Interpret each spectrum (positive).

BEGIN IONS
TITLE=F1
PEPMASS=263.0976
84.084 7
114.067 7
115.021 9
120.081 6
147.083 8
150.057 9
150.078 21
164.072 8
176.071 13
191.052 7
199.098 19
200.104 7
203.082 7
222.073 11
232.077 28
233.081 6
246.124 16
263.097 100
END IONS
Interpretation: Best ion formula, uncertain: C12H15N4OS+. This scan alone may not settle the call. Retention 0.5 min.

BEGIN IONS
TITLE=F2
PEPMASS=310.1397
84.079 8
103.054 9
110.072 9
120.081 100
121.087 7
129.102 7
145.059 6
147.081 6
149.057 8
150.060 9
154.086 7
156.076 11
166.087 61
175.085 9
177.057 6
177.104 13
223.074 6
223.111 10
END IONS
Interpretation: [M+H]+ of C14H19N3O5; a weak lead is Ser-Gly-Phe, NC(CO)C(=O)NCC(=O)NC(Cc1ccccc1)C(=O)O or something close to it. Estimated probability 0.70. Retention 1.0 min.
Peaks: 103.054: C8H7+; 110.072: C5H8N3+; 120.081: C8H10N+; 129.102: C6H13N2O+; 147.081: C10H11O+; 149.057: C4H9N2O4+; 154.086: C8H12NO2+; 166.087: C9H12NO2+
Chance of each structure for C14H19N3O5 [M+H]+: Ser-Gly-Phe, NC(CO)C(=O)NCC(=O)NC(Cc1ccccc1)C(=O)O (0.70); other (0.30)

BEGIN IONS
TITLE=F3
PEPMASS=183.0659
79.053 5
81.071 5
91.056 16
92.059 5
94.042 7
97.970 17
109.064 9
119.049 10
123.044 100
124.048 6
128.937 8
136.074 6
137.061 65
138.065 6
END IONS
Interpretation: Best ion formula, uncertain: C9H11O4+. This ion alone may not settle the call. Estimated probability 0.87. Retention 1.1 min.
Peaks: 81.071: C6H9+; 119.049: C8H7O+ (loss of CH2O2 + H2O); 123.044: C7H7O2+ (loss of C2H4O2); 137.061: C8H9O2+ (loss of CH2O2)

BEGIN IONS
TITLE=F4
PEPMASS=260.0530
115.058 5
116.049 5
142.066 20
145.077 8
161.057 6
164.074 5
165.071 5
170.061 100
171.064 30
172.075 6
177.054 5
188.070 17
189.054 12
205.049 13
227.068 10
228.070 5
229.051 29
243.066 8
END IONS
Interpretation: C11H11NNaO5+; most likely C11H11NO5 as [M+Na]+. No structure assigned. This ion alone may not settle the call. Estimated probability 0.90. Retention 1.3 min.
Peaks: 116.049: C8H6N+; 142.066: C10H8N+; 177.054: C8H10NaO3+ (loss of C3HNO2); 205.049: C9H10NaO4+ (loss of C2HNO)

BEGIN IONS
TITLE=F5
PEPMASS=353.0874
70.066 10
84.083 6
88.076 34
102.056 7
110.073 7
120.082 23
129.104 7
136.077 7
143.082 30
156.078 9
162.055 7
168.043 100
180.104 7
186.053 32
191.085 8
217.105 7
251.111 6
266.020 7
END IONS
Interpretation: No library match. No formula scored well. Small ions: 143.082 C6H11N2O2+, 120.082 C8H10N+, 102.056 C4H8NO2+, 88.076 C4H10NO+, 70.066 C4H8N+. Retention 2.5 min.

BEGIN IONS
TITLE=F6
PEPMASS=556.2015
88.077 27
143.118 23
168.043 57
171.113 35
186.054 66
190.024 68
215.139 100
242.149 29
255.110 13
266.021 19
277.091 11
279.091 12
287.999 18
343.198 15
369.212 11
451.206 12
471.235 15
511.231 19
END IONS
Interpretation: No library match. No formula scored well. Small ions: 171.113 C8H15N2O2+, 143.118 C7H15N2O+, 88.077 C4H10NO+. Retention 2.5 min.

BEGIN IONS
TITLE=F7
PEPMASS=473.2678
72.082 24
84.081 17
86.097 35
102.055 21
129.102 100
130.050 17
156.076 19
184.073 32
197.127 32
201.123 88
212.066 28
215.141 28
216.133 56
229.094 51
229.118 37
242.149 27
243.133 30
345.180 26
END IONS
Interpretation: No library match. No formula scored well. Small ions: 130.050 C5H8NO3+, 129.102 C6H13N2O+, 102.055 C4H8NO2+, 86.097 C5H12N+, 84.081 C5H10N+, 72.082 C4H10N+. Retention 2.8 min.

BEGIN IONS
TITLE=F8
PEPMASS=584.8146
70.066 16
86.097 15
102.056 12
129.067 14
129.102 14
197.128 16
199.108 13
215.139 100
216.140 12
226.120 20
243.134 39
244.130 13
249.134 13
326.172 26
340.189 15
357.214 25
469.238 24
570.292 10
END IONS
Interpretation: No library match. No formula scored well. Small ions: 129.067 C5H9N2O2+, 102.056 C4H8NO2+, 70.066 C4H8N+. Retention 2.9 min.

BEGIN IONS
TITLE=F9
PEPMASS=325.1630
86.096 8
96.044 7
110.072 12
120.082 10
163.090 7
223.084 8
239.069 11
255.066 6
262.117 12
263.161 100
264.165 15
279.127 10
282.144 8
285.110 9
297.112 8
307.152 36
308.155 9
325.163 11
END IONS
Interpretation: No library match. No formula scored well. Small ions: 110.072 C5H8N3+, 86.096 C5H12N+. Retention 3.2 min.

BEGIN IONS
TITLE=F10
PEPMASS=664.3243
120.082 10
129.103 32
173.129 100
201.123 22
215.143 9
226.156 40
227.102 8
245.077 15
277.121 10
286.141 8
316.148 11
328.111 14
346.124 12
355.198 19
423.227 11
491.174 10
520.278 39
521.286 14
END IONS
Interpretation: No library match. No formula scored well. Small ions: 129.103 C6H13N2O+, 120.082 C8H10N+. Retention 3.3 min.

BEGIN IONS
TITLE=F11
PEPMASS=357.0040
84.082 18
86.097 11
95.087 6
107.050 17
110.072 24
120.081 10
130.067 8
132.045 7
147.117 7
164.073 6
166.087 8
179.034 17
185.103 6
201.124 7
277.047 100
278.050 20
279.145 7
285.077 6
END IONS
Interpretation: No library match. No formula scored well. Losses from the precursor: SO3 to 277.047. Small ions: 147.117 C11H15+, 120.081 C8H10N+, 110.072 C5H8N3+, 107.050 C7H7O+, 84.082 C5H10N+. Retention 3.4 min.

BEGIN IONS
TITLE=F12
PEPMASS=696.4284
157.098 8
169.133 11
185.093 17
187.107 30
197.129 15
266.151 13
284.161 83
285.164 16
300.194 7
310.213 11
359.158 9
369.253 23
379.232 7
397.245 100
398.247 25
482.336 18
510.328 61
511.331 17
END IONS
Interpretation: C33H58N7O9+; most likely C33H57N7O9 as [M+H]+. No structure assigned. Estimated probability 0.90. Retention 3.4 min.
Peaks: 157.098: C7H13N2O2+; 185.093: C8H13N2O3+; 197.129: C10H17N2O2+; 266.151: C13H20N3O3+; 284.161: C13H22N3O4+; 310.213: C16H28N3O3+; 359.158: C14H23N4O7+; 379.232: C14H31N6O6+

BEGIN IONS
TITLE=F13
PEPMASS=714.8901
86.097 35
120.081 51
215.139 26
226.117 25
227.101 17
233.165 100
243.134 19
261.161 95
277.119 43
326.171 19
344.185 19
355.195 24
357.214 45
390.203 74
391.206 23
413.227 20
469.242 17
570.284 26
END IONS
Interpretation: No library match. No formula scored well. Small ions: 120.081 C8H10N+, 86.097 C5H12N+. Retention 3.6 min.

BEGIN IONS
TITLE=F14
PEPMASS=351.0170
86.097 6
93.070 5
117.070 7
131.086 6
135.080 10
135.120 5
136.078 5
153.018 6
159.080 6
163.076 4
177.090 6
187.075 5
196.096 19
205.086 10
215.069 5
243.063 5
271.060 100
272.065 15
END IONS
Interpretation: Best ion formula, uncertain: C15H11O8S+. Retention 3.7 min.

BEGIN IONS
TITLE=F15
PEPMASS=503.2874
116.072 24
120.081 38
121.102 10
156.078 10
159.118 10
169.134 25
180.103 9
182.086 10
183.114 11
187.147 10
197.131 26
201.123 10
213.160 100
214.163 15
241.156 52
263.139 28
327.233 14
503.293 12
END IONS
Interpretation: Best ion formula, uncertain: C26H39N4O6+. Estimated probability 0.52. Retention 3.9 min.
Peaks: 116.072: C5H10NO2+; 120.081: C8H10N+; 121.102: C9H13+; 156.078: C6H10N3O2+; 159.118: C12H15+; 169.134: C9H17N2O+; 180.103: C10H14NO2+; 183.114: C9H15N2O2+; 201.123: C9H17N2O3+; 213.160: C11H21N2O2+; 241.156: C12H21N2O3+; 263.139: C14H19N2O3+; 327.233: C22H31O2+; 503.293: precursor

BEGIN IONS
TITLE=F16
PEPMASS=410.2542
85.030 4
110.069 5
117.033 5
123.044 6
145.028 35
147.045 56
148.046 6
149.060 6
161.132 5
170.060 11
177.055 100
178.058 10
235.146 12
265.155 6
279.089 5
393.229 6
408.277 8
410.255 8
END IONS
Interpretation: Best ion formula, uncertain: C22H36NO6+. Estimated probability 0.59. Retention 4.0 min.
Peaks: 117.033: C8H5O+; 123.044: C7H7O2+; 145.028: C9H5O2+; 147.045: C9H7O2+; 149.060: C9H9O2+; 170.060: C11H8NO+; 177.055: C10H9O3+; 393.229: C22H33O6+ (loss of NH3); 410.255: precursor
Chance of each structure for C22H32O6 [M+NH4]+: COc1cc(C=CC(=O)OCCCCCCCCCCCC(=O)O)ccc1O (in silico) (0.15); other (0.85)

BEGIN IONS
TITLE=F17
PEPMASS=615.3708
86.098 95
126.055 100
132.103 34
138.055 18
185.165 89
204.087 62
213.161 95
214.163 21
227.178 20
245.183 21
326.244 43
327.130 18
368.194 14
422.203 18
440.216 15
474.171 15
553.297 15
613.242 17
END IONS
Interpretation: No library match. No formula scored well. Small ions: 132.103 C6H14NO2+, 126.055 C6H8NO2+. Retention 4.0 min.

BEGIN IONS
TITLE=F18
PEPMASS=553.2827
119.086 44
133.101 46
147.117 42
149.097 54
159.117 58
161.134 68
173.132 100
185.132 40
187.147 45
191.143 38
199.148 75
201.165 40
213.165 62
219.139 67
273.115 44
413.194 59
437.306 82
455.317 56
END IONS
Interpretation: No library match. No formula scored well. Small ions: 173.132 C13H17+, 159.117 C12H15+, 149.097 C10H13O+, 147.117 C11H15+, 133.101 C10H13+, 119.086 C9H11+. Retention 4.2 min.

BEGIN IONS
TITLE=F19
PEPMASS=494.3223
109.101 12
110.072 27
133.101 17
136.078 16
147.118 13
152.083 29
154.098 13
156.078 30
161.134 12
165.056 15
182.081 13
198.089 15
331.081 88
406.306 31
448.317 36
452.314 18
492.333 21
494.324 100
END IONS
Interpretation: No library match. No formula scored well. Losses from the precursor: C2H2O to 452.314, CH2O2 to 448.317. Small ions: 161.134 C12H17+, 154.098 C7H12N3O+, 147.118 C11H15+, 133.101 C10H13+, 110.072 C5H8N3+. Retention 4.6 min.

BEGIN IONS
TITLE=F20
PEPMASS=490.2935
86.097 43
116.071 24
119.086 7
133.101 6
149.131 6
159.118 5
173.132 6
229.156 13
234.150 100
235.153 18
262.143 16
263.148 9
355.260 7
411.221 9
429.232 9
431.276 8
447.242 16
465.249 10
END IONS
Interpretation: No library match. No formula scored well. Small ions: 159.118 C12H15+, 133.101 C10H13+, 119.086 C9H11+, 116.071 C5H10NO2+, 86.097 C5H12N+. Retention 4.7 min.

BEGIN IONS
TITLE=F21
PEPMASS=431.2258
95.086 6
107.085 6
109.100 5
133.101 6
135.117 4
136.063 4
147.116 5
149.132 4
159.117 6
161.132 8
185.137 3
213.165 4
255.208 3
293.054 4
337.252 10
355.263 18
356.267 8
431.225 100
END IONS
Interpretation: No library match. No formula scored well. Small ions: 159.117 C12H15+, 136.063 C5H6N5+, 135.117 C10H15+, 107.085 C8H11+, 95.086 C7H11+. Retention 4.9 min.

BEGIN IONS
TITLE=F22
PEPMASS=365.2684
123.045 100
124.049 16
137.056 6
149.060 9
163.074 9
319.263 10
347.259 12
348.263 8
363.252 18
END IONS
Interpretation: C22H37O4+; most likely C22H36O4 as [M+H]+. No structure assigned. Estimated probability 0.74. Retention 6.7 min.
Peaks: 123.045: C7H7O2+; 149.060: C9H9O2+; 347.259: C22H35O3+ (loss of H2O)

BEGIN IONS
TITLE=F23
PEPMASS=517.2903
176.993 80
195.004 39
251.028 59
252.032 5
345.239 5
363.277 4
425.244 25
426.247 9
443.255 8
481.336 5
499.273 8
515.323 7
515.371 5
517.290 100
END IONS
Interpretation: A weak lead: LPG O-18:2, C24H47O8P, [M+Na]+. Estimated probability 0.65. Retention 7.0 min.
Peaks: 176.993: C3H7NaO5P+; 195.004: C3H9NaO6P+; 425.244: C21H39NaO5P+ (loss of C3H8O3); 443.255: C21H41NaO6P+ (loss of C3H6O2); 517.290: precursor

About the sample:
Species: Mus musculus
MS platform: maXis
Run details: time: day 10; treatment: Salmonella infection; health: healthy; sex: female; extract: 50% methanol; material: feces; method: C18 reverse phase, positive ESI, Bruker maXis Impact
Data set: SEED - Mouse Fecal Samples
Tags: mouse, fecal, CMI, SEED
MassIVE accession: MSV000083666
